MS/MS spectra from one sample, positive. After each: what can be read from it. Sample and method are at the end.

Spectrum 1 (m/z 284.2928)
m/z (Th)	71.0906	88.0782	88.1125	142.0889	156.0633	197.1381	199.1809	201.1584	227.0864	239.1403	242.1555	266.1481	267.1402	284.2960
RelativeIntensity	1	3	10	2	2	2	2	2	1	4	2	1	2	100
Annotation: Best ion formula, uncertain: C18H38NO+. A better scan would help confirm this. Retention 3.7 min.

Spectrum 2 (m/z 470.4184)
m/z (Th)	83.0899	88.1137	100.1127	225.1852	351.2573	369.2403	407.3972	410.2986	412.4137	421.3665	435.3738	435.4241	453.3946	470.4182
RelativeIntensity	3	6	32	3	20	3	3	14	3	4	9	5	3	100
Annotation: Ion formula C28H56NO4+; adduct and structure open. A better scan would help confirm this. Retention 4.2 min.

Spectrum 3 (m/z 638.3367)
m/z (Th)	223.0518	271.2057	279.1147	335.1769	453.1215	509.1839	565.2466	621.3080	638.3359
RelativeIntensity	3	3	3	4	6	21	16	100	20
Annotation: Best ion formula, uncertain: C33H54NO7P2+. Estimated probability 0.59. Retention 4.6 min.
Ranked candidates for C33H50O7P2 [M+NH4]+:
CC(C)(C)c1ccc(OP2OCC3(CO2)COP(=O)(Oc2ccc(C(C)(C)C)cc2C(C)(C)C)OC3)c(C(C)(C)C)c1, p=0.39
other, p=0.61
Peaks:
638.3359 C33H54NO7P2+ (precursor)
621.3080 C33H51O7P2+
565.2466 C29H43O7P2+
509.1839 C25H35O7P2+
453.1215 C21H27O7P2+

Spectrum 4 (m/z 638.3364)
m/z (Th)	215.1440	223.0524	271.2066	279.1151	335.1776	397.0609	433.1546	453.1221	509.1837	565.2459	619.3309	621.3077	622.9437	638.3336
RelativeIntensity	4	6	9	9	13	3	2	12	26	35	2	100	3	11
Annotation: Best ion formula, uncertain: C33H54NO7P2+. Estimated probability 0.59. Retention 4.7 min.
Ranked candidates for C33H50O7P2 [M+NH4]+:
CC(C)(C)c1ccc(OP2OCC3(CO2)COP(=O)(Oc2ccc(C(C)(C)C)cc2C(C)(C)C)OC3)c(C(C)(C)C)c1, p=0.39
other, p=0.61
Peaks:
638.3336 C33H54NO7P2+ (precursor)
621.3077 C33H51O7P2+
565.2459 C29H43O7P2+
509.1837 C25H35O7P2+
453.1221 C21H27O7P2+
279.1151 C15H20O3P+
271.2066 C19H27O+
223.0524 C11H12O3P+

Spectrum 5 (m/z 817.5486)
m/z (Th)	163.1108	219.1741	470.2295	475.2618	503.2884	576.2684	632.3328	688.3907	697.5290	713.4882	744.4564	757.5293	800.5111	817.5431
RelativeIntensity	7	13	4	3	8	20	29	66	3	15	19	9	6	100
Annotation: Best ion formula, uncertain: C48H73N4O7+. A better scan would help confirm this. Estimated probability 0.66. Retention 5.1 min.
Peaks:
817.5431 C48H73N4O7+ (precursor)
757.5293 C46H69N4O5+
744.4564 C44H62N3O7+
632.3328 C36H46N3O7+
576.2684 C32H38N3O7+
475.2618 C29H35N2O4+
470.2295 C25H32N3O6+
219.1741 C15H23O+

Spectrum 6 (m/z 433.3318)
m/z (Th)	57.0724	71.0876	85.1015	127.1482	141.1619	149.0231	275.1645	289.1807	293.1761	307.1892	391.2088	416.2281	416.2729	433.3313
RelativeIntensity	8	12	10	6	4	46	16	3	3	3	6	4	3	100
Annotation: Ion C27H45O4+, likely [M+H]+ of C27H44O4; structure open. A better scan would help confirm this. Estimated probability 0.92. Retention 5.2 min.
Ranked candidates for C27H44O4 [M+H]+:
2-O-decyl 1-O-nonyl benzene-1,2-dicarboxylate, CCCCCCCCCCOC(=O)c1ccccc1C(=O)OCCCCCCCCC, p=0.13
other, p=0.87
Peaks:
433.3313 C27H45O4+ (precursor)
307.1892 C18H27O4+
293.1761 C17H25O4+
289.1807 C18H25O3+
275.1645 C17H23O3+
149.0231 C8H5O3+
127.1482 C9H19+
85.1015 C6H13+

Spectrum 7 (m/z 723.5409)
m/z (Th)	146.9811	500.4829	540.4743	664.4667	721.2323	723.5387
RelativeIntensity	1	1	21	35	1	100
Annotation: Tentatively the lipid SM 34:2;O2 (C39H77N2O6P, [M+Na]+). Estimated probability 0.55. Retention 5.2 min.
Peaks:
723.5387 C39H77N2NaO6P+ (precursor)
664.4667 C36H68NNaO6P+
540.4743 C34H63NNaO2+

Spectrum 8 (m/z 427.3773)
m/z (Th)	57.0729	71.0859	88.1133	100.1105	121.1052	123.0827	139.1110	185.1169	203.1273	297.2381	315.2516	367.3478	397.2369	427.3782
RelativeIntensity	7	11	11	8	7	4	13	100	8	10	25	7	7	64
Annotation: Ion C26H51O4+, likely [M+H]+ of C26H50O4; structure open. Class: Fatty Acyls. A better scan would help confirm this. Estimated probability 0.83. Retention 5.5 min.
Peaks:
427.3782 C26H51O4+ (precursor)
315.2516 C18H35O4+
203.1273 C10H19O4+
185.1169 C10H17O3+
139.1110 C9H15O+
71.0859 C5H11+

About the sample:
Organism: Homo sapiens
Study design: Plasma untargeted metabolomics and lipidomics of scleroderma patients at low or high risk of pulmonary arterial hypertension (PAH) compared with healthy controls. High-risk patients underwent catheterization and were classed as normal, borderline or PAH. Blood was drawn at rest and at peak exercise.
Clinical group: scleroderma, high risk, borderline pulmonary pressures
Material: plasma
Method: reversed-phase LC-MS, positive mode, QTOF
Treatment: rest
Title: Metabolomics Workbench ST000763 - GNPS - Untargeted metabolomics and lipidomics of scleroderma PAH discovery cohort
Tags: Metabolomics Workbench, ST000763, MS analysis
